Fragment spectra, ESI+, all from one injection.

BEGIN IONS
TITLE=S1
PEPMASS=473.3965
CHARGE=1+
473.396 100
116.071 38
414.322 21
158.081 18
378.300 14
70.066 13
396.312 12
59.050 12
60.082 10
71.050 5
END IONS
By mass alone: 158.081 C7H12NO3+, 116.071 C5H10NO2+. No confident formula. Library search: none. It comes off at 32.0 min.

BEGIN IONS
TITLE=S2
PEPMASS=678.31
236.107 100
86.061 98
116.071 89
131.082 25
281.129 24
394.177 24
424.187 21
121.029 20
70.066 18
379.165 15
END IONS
By mass alone: 131.082 C5H11N2O2+, 116.071 C5H10NO2+. No confident formula. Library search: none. It comes off at 32.0 min.

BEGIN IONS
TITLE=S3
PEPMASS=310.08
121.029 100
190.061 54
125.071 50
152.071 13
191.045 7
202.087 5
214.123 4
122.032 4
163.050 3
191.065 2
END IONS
By mass alone: 152.071 C8H10NO2+, 125.071 C6H9N2O+. No confident formula. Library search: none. It comes off at 32.0 min.

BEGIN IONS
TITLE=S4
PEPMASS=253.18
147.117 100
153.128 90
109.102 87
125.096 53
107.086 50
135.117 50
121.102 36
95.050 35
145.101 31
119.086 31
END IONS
By mass alone: 153.128 C10H17O+, 147.117 C11H15+, 135.117 C10H15+, 125.096 C8H13O+, 121.102 C9H13+, 119.086 C9H11+, 109.102 C8H13+, 107.086 C8H11+, 95.050 C6H7O+. No confident formula. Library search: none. It comes off at 32.0 min.

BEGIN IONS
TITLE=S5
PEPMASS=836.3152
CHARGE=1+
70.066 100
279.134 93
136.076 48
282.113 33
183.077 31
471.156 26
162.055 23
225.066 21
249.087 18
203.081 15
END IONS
By mass alone: 136.076 C8H10NO+. Commonly read as 136.076 (tyrosine immonium), though other structures fit. No confident formula. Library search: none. It comes off at 32.1 min.

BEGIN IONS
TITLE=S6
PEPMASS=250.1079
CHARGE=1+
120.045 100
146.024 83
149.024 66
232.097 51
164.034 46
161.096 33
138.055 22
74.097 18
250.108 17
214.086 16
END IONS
By mass alone: 164.034 C8H6NO3+, 138.055 C7H8NO2+. No confident formula. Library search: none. It comes off at 32.1 min.

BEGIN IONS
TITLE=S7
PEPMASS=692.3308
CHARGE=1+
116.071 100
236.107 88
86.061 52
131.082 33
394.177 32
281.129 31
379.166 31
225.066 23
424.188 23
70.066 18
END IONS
By mass alone: 131.082 C5H11N2O2+, 116.071 C5H10NO2+. No confident formula. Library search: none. It comes off at 32.1 min.

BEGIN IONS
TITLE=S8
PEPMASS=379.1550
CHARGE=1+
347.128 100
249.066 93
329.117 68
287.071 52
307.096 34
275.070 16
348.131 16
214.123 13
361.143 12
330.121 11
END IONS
No confident formula. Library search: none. It comes off at 32.1 min.

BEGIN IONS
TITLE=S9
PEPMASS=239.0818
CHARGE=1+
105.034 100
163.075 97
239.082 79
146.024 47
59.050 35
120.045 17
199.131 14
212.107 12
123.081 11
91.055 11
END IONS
By mass alone: 123.081 C8H11O+, 91.055 C7H7+. No confident formula. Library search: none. It comes off at 32.1 min.

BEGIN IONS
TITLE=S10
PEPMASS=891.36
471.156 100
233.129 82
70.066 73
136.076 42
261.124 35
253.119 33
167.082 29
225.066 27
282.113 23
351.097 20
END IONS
By mass alone: 167.082 C8H11N2O2+, 136.076 C8H10NO+. Commonly read as 136.076 (tyrosine immonium), though other structures fit. No confident formula. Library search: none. It comes off at 32.1 min.

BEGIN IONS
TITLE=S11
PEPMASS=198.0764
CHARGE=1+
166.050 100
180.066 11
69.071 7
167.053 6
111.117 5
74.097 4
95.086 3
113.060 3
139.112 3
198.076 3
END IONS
No confident formula. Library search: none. It comes off at 32.1 min.

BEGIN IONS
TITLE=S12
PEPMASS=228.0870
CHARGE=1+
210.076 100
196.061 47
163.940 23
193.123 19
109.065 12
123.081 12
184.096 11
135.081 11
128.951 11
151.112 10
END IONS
By mass alone: 123.081 C8H11O+, 109.065 C7H9O+. No confident formula. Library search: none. It comes off at 32.1 min.

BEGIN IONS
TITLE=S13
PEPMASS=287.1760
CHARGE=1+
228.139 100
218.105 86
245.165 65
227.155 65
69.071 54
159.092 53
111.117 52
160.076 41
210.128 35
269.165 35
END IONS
By mass alone: 159.092 C10H11N2+, 111.117 C8H15+. Commonly read as 159.092 (tryptophan immonium), though other structures fit. No confident formula. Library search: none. It comes off at 32.2 min.

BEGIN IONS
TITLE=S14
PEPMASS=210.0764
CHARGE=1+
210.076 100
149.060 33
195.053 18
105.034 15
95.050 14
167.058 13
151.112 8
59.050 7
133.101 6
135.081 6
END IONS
By mass alone: 135.081 C9H11O+, 95.050 C6H7O+. No confident formula. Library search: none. It comes off at 32.2 min.

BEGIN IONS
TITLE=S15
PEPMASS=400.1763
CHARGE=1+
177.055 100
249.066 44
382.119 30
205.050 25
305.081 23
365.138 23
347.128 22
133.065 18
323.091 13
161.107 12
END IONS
Probably not a sample metabolite as such: calcium adduct ion, CaC16H33O7Na+. It comes off at 32.2 min.

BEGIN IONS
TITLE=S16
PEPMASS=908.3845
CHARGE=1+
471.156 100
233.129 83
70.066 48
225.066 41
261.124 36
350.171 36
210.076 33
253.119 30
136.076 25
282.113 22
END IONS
By mass alone: 136.076 C8H10NO+. Commonly read as 136.076 (tyrosine immonium), though other structures fit. No confident formula. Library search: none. It comes off at 32.2 min.

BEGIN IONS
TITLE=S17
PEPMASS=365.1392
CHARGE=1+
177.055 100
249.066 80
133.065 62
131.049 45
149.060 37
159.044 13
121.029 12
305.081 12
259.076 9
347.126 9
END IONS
Probably not a sample metabolite as such: calcium adduct ion, CaC13H27NO8+. It comes off at 32.2 min.

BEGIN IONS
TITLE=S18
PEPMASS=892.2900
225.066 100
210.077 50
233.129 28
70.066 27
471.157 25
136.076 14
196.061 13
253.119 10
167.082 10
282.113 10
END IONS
By mass alone: 167.082 C8H11N2O2+, 136.076 C8H10NO+. No confident formula. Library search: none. It comes off at 32.3 min.

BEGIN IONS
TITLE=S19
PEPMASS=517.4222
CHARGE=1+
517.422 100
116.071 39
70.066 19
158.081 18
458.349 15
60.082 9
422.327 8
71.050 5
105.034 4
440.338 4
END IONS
By mass alone: 158.081 C7H12NO3+, 116.071 C5H10NO2+. No confident formula. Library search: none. It comes off at 32.3 min.

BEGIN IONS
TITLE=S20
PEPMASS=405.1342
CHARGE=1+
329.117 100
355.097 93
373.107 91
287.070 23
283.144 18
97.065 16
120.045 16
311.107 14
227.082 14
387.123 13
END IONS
By mass alone: 97.065 C6H9O+. No confident formula. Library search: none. It comes off at 32.3 min.

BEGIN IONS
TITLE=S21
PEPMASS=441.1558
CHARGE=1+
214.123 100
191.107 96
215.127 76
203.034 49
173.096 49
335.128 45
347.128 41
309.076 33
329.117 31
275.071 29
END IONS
Probably not a sample metabolite as such: calcium adduct ion, CaC16H30N2O8Na+. It comes off at 32.3 min.

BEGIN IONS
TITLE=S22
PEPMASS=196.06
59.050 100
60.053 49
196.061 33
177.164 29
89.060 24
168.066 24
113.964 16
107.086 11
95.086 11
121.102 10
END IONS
By mass alone: 168.066 C8H10NO3+, 89.060 C4H9O2+. Commonly read as 89.060 (polyethylene glycol unit), though other structures fit. No confident formula. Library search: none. It comes off at 32.3 min.

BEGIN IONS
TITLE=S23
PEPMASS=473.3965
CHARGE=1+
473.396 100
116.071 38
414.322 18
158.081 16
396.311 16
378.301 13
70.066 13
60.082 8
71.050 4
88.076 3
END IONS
By mass alone: 158.081 C7H12NO3+, 116.071 C5H10NO2+. No confident formula. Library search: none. It comes off at 32.3 min.

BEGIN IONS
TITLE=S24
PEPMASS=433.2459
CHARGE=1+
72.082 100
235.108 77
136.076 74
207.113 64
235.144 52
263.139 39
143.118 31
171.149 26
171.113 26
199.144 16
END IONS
By mass alone: 171.149 C9H19N2O+, 171.113 C8H15N2O2+, 143.118 C7H15N2O+, 136.076 C8H10NO+. Commonly read as 136.076 (tyrosine immonium), though other structures fit. No confident formula. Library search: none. It comes off at 32.3 min.

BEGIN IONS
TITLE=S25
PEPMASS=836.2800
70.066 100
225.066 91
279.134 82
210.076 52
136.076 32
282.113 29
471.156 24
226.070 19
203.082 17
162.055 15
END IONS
By mass alone: 136.076 C8H10NO+. Commonly read as 136.076 (tyrosine immonium), though other structures fit. No confident formula. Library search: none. It comes off at 32.3 min.

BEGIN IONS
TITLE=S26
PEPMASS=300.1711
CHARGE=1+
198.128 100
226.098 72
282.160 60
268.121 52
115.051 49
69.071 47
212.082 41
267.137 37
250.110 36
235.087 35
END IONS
Probably not a sample metabolite as such: calcium adduct ion, CaC11H29N2O3Na+. It comes off at 32.3 min.

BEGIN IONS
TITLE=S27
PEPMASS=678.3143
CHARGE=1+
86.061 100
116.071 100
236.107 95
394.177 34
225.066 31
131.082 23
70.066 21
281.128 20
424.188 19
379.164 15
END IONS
By mass alone: 131.082 C5H11N2O2+, 116.071 C5H10NO2+, 86.061 C4H8NO+. No confident formula. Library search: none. It comes off at 32.3 min.

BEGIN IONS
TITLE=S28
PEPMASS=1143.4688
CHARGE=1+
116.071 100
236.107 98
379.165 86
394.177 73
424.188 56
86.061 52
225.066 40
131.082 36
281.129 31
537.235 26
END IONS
By mass alone: 131.082 C5H11N2O2+, 116.071 C5H10NO2+. No confident formula. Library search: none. It comes off at 32.4 min.

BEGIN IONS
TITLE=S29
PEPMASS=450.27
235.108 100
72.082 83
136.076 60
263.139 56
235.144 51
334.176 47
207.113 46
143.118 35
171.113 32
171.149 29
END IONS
By mass alone: 171.149 C9H19N2O+, 171.113 C8H15N2O2+, 143.118 C7H15N2O+, 136.076 C8H10NO+. Commonly read as 136.076 (tyrosine immonium), though other structures fit. No confident formula. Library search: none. It comes off at 32.4 min.

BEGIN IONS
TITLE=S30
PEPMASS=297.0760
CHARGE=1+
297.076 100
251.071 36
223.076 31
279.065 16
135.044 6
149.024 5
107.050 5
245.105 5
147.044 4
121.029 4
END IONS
By mass alone: 107.050 C7H7O+. No confident formula. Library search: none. It comes off at 32.4 min.

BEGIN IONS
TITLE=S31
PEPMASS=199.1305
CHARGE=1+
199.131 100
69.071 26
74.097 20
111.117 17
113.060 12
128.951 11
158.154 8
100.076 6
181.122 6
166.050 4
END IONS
No confident formula. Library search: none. It comes off at 32.4 min.

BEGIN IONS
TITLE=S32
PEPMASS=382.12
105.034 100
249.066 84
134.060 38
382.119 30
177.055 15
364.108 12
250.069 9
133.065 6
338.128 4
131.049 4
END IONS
No confident formula. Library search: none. It comes off at 32.4 min.

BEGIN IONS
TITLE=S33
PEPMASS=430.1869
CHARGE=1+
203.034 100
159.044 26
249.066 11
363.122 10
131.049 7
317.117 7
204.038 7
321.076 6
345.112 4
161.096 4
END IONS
Likely metal adduct ion. It comes off at 32.4 min.

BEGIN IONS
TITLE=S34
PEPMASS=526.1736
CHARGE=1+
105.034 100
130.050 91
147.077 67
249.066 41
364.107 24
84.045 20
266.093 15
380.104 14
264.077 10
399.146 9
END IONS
By mass alone: 147.077 C5H11N2O3+, 130.050 C5H8NO3+. No confident formula. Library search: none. It comes off at 32.4 min.

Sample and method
Sample origin: Aspergillus terreus
Acquired on: Q Exactive
Study design: Fungal artificial chromosome mass spectrometry (FAC-MS) study in which Aspergillus species extracts are used to detect metabolites from heterologously expressed biosynthetic gene clusters. Runs cover A. aculeatus, A. terreus and A. wentii, four each.
Project: FAC-MS A terreus
Repository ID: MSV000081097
